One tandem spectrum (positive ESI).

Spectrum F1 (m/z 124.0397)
strong (>30%): 124.0395 [C6H6NO2+ (precursor)]
medium (5-30%): 96.0448 [C5H6NO+ (loss of CO)] 112.0398
weak (<5%): 69.9132
Tentative composition C6H6NO2+. This scan alone may not settle the call. tR 138 s.

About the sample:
Organism: Mus musculus domesticus
MS platform: Q Exactive
Material: serum
Project: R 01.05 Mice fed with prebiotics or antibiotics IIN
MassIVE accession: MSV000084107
